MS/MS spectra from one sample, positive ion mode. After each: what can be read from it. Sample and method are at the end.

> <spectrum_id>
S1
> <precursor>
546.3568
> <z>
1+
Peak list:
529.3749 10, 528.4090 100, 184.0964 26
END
The ion is C28H53NO7P+. This scan alone may not settle the call. Some main peaks are unassigned, so the spectrum may be mixed. RT = 7.4 min

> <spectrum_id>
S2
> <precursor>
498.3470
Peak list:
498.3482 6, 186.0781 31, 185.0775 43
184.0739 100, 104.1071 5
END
The ion is C24H51NO7P+. Class: Glycerophospholipids. What was isolated is the M+2 isotope of that ion. Estimated probability 0.94. RT = 7.3 min

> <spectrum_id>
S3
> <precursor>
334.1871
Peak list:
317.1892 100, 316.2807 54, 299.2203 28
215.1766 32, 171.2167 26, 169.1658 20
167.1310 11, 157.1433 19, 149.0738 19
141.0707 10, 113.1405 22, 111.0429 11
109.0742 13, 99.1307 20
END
Best ion formula, uncertain: C15H28NO7+. This scan alone may not settle the call. RT = 7.3 min

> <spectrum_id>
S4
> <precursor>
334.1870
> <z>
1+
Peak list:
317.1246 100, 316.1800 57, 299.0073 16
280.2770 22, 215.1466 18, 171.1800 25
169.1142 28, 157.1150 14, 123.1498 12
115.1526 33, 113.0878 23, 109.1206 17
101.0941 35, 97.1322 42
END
Best ion formula, uncertain: C15H28NO7+. This scan alone may not settle the call. Some main peaks are unassigned, so the spectrum may be mixed. RT = 6.6 min

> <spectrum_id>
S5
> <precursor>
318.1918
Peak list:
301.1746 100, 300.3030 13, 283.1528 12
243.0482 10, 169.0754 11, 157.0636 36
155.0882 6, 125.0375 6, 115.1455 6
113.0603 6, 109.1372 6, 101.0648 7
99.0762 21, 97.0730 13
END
The ion is C15H28NO6+. This scan alone may not settle the call. Some main peaks are unassigned, so the spectrum may be mixed. RT = 7.2 min

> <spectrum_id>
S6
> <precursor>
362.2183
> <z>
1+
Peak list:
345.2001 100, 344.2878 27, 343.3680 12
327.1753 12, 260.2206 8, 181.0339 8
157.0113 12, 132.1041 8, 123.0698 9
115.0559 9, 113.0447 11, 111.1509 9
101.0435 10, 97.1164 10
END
The ion is C17H32NO7+. This scan alone may not settle the call. Some main peaks are unassigned, so the spectrum may be mixed. RT = 7.1 min

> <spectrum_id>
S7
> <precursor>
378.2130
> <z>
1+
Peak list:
360.2938 28, 142.0989 40, 141.0916 69 = C8H13O2+
131.0700 27 = C6H11O3+, 125.0596 20 = C7H9O2+, 123.0810 44 = C8H11O+
120.0155 19, 115.0761 46 = C6H11O2+, 113.0597 28 = C6H9O2+
111.0801 22 = C7H11O+, 101.0594 45 = C5H9O2+, 99.0441 100 = C5H7O2+
97.0648 78 = C6H9O+, 95.0857 29 = C7H11+
END
Best ion formula, uncertain: C17H32NO8+. This spectrum alone may not be enough to confirm it. Estimated probability 0.58. RT = 6.8 min

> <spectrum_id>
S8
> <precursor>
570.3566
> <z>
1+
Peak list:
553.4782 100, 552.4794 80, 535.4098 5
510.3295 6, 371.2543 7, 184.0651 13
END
The ion is C30H53NO7P+. This scan alone may not settle the call. Some main peaks are unassigned, so the spectrum may be mixed. RT = 7.3 min

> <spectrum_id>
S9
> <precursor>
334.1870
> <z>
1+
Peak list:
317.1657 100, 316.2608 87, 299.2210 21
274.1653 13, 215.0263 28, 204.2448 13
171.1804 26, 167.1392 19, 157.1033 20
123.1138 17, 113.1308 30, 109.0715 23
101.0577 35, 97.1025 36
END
The ion is C15H28NO7+. This scan alone may not settle the call. RT = 7.1 min

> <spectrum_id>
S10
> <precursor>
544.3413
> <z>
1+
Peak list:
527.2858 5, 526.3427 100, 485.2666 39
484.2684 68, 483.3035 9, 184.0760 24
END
The ion is C28H51NO7P+. This scan alone may not settle the call. Some main peaks are unassigned, so the spectrum may be mixed. RT = 6.9 min

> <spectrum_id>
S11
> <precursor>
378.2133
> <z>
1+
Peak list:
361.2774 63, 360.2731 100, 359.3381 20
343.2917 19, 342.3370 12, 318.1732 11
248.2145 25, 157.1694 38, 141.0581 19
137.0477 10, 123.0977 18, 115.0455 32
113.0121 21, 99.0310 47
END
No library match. No confident formula. RT = 6.7 min

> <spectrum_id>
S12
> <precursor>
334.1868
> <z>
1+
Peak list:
278.2379 13, 241.2726 32, 228.7956 12
215.1281 100 = C11H19O4+, 169.0867 27 = C9H13O3+, 131.0709 27 = C6H11O3+
123.0800 20 = C8H11O+, 115.0753 39 = C6H11O2+, 113.0601 41 = C6H9O2+
111.0804 28 = C7H11O+, 101.0598 36 = C5H9O2+, 99.0442 50 = C5H7O2+
97.0648 51 = C6H9O+, 91.0542 27 = C7H7+
END
Ion C15H28NO7+, likely [M+NH4]+ of C15H24O7; structure open. This scan alone may not settle the call. Estimated probability 0.73. RT = 6.8 min

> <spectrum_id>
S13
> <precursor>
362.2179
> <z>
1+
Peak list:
343.2650 28, 306.1353 39, 243.1622 25 = C16H21NO+•
184.0737 29 = C9H12O4+•, 157.0865 28 = C8H13O3+, 132.1387 55
123.0808 27 = C8H11O+, 121.1016 26 = C9H13+, 115.0757 33 = C6H11O2+
113.0599 64 = C6H9O2+, 111.0805 35 = C7H11O+, 101.0597 50 = C5H9O2+
99.0442 100 = C5H7O2+, 97.0647 71 = C6H9O+
END
The ion is C17H32NO7+. This scan alone may not settle the call. Estimated probability 0.95. RT = 7.3 min

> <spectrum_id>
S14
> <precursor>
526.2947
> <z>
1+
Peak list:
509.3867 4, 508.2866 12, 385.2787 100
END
Best ion formula, uncertain: C27H45NO7P+. This scan alone may not settle the call. RT = 6.6 min

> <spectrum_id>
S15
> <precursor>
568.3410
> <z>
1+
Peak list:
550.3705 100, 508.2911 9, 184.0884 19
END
The ion is C30H51NO7P+. This scan alone may not settle the call. Some main peaks are unassigned, so the spectrum may be mixed. RT = 6.7 min

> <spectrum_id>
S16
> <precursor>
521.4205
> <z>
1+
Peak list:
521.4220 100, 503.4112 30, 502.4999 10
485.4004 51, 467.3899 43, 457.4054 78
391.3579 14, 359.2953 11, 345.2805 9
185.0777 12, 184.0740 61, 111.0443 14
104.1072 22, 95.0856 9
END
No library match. No confident formula. Losses from the precursor: H2O to 503.4112, 2 H2O to 485.4004, 3 H2O to 467.3899, CH2O2 + H2O to 457.4054. Low-mass fragments fit 111.0443 C6H7O2+, 104.1072 C5H14NO+, 95.0856 C7H11+. Commonly read as 104.1072 (choline), though other structures fit. RT = 7.2 min

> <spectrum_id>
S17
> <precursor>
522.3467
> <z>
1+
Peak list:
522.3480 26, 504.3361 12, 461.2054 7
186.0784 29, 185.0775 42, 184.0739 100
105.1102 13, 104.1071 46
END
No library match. No confident formula. Losses from the precursor: H2O to 504.3361. Low-mass fragments fit 104.1071 C5H14NO+. Commonly read as 104.1071 (choline), though other structures fit. RT = 7.0 min

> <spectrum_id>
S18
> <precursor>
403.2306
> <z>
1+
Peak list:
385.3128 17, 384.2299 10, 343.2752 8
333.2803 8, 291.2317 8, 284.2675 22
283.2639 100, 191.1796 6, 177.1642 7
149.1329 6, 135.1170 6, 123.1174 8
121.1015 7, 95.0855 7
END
Best ion formula, uncertain: C18H36NaO8+. This spectrum alone may not be enough to confirm it. RT = 7.2 min

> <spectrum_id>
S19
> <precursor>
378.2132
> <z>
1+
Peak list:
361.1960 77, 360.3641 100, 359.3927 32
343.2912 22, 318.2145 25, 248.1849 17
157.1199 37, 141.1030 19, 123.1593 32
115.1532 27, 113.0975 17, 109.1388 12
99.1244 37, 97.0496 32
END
Best ion formula, uncertain: C17H32NO8+. This scan alone may not settle the call. Some main peaks are unassigned, so the spectrum may be mixed. RT = 7.1 min

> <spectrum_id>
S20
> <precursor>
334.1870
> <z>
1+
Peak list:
316.2249 21, 241.2725 46, 215.1286 92 = C11H19O4+
169.0865 32 = C9H13O3+, 131.0704 21 = C6H11O3+, 127.0760 23 = C7H11O2+
123.0803 44 = C8H11O+, 115.0758 54 = C6H11O2+, 113.0599 48 = C6H9O2+
111.0801 22 = C7H11O+, 109.1010 21 = C8H13+, 101.0598 38 = C5H9O2+
99.0443 78 = C5H7O2+, 97.0648 100 = C6H9O+
END
Ion C15H28NO7+, likely [M+NH4]+ of C15H24O7; structure open. This scan alone may not settle the call. Estimated probability 0.70. RT = 6.6 min

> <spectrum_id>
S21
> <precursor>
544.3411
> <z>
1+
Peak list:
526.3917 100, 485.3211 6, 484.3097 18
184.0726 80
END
The ion is C28H51NO7P+. This scan alone may not settle the call. Some main peaks are unassigned, so the spectrum may be mixed. RT = 6.6 min

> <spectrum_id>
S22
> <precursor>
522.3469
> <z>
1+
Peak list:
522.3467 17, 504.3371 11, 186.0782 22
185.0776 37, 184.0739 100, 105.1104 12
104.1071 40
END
Likely the lipid LPC 18:2 (C26H50NO7P, [M+H]+). What was isolated is the M+2 isotope of that ion. Estimated probability 0.75. RT = 6.8 min

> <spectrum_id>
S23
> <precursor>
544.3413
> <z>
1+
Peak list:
544.3394 14 = C28H51NO7P+ precursor, 526.3315 6 = C28H49NO6P+, 485.2554 67
484.2531 36, 184.0739 100 = C5H15NO4P+, 146.9823 7
105.1104 9, 104.1072 65 = C5H14NO+
END
Likely the lipid LPC 20:4 (C28H50NO7P, [M+H]+). Estimated probability 0.75. RT = 6.9 min

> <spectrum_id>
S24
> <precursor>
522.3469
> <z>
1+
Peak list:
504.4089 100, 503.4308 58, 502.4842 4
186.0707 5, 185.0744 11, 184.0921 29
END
The ion is C26H51NO7P+. What was isolated is the M+2 isotope of that ion. RT = 6.8 min

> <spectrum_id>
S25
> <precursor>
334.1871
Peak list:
316.2326 14, 215.1285 100 = C11H19O4+, 187.1544 14
171.1019 15 = C9H15O3+, 169.0856 25 = C9H13O3+, 157.0860 15 = C8H13O3+
131.0711 26 = C6H11O3+, 123.0808 19 = C8H11O+, 115.0757 37 = C6H11O2+
113.0600 34 = C6H9O2+, 109.0661 23, 101.0599 47 = C5H9O2+
99.0440 55 = C5H7O2+, 97.0648 58 = C6H9O+
END
Ion C15H28NO7+, likely [M+NH4]+ of C15H24O7; structure open. This scan alone may not settle the call. Estimated probability 0.74. RT = 7.3 min

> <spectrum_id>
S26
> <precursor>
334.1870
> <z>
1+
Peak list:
316.2323 24, 241.2731 43, 215.1286 100 = C11H19O4+
169.0870 37 = C9H13O3+, 125.0601 25 = C7H9O2+, 119.0858 32 = C9H11+
115.0757 53 = C6H11O2+, 113.0597 44 = C6H9O2+, 111.0805 28 = C7H11O+
109.1016 24 = C8H13+, 101.0598 53 = C5H9O2+, 99.0441 56 = C5H7O2+
97.0649 77 = C6H9O+, 95.0858 22 = C7H11+
END
Ion C15H28NO7+, likely [M+NH4]+ of C15H24O7; structure open. This scan alone may not settle the call. Estimated probability 0.75. RT = 7.1 min

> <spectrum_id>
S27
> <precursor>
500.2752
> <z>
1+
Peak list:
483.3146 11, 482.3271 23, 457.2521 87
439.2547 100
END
The ion is C23H44NNaO7P+. This scan alone may not settle the call. RT = 7.1 min

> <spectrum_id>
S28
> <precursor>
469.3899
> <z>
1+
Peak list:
433.3692 27 = C28H49O3+, 415.3584 100 = C28H47O2+, 397.3481 17 = C28H45O+
291.2328 30, 263.2379 7 = C18H31O+, 245.2270 7 = C18H29+
161.1331 7 = C12H17+, 153.1279 7 = C10H17O+, 149.1330 7 = C11H17+
133.1016 7 = C10H13+, 123.0420 8, 109.1014 10 = C8H13+
97.1012 9 = C7H13+, 95.0856 10 = C7H11+
END
Ion C28H53O5+, likely [M+H]+ of C28H52O5; structure open. Estimated probability 0.71. RT = 7.4 min

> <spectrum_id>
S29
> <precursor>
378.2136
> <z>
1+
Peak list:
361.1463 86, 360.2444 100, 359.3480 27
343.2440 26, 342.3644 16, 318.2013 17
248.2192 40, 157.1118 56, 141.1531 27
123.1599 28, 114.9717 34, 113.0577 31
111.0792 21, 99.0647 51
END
Best ion formula, uncertain: C17H32NO8+. This scan alone may not settle the call. Some main peaks are unassigned, so the spectrum may be mixed. RT = 6.9 min

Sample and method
Species: Homo sapiens
MS platform: LTQ Velos ETD
Study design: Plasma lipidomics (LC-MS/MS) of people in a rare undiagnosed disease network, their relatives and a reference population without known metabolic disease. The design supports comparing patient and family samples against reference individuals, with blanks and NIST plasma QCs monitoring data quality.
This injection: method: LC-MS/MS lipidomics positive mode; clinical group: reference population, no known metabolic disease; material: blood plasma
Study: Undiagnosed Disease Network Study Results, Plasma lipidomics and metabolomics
